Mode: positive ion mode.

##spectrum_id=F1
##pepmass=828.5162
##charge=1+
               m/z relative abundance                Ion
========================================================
           73.0650               0.03
           87.0441               0.22          C4H7O2+
           89.0597               1.00 C4H9O2+ (piece *CCOCCO)
           90.0631               0.03
          131.0705               0.04         C6H11O3+
          133.0862               0.45 C6H13O3+ (piece *CCOCCOCCO)
          134.0894               0.03
          175.0968               0.02
          177.1124               0.08 C8H17O4+ (piece *CCOCCOCCOCCO)
END
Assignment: Likely OCCOCCOCCOCCOCCOCCOCCOCCOCCOCCOCCOCCOCCOCCOCCOCCOCCOCCO (C36H74O19, [M+NH4]+). Likely class: Organooxygen compounds. Confidence 0.70. It comes off at 182 s.
Candidates for C36H74O19 [M+NH4]+, with the chance of each: OCCOCCOCCOCCOCCOCCOCCOCCOCCOCCOCCOCCOCCOCCOCCOCCOCCOCCO (70%); not listed (30%)

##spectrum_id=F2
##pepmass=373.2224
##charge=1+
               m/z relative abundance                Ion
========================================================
           95.0855               0.36           C7H11+
           99.0441               0.68          C5H7O2+
          107.0856               0.38           C8H11+
          109.1013               0.70           C8H13+
          119.0857               0.43           C9H11+
          123.0806               0.40          C8H11O+
          135.1171               1.00          C10H15+
          153.0909               0.37         C9H13O2+
          165.0910               0.33        C10H13O2+
          175.1483               0.57          C13H19+
          193.1592               0.69         C13H21O+
          209.1172               0.31        C12H17O3+
          211.1693               0.54        C13H23O2+
          321.1697               0.39 C18H25O5+ (CH8O2 lost)
END
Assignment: C19H33O7+; most likely C19H32O7 as [M+H]+. No structure assigned. Confidence 0.81. It comes off at 182 s.

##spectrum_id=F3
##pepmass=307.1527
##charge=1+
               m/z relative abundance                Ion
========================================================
           85.0648               0.06           C5H9O+
           95.0491               0.05           C6H7O+
           95.0855               0.06           C7H11+
           99.0441               0.08          C5H7O2+
          109.0648               0.06           C7H9O+
          121.1014               0.05           C9H13+
          123.0806               0.07          C8H11O+
          126.0916               0.09
          137.0461               0.15
          166.0863               0.05
          227.0586               0.07
          245.0696               0.25
          263.0801               0.08
          307.1521               1.00 C15H24NaO5+ precursor
END
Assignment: Best ion formula, uncertain: C15H24NaO5+. Confidence 0.78. It comes off at 183 s.
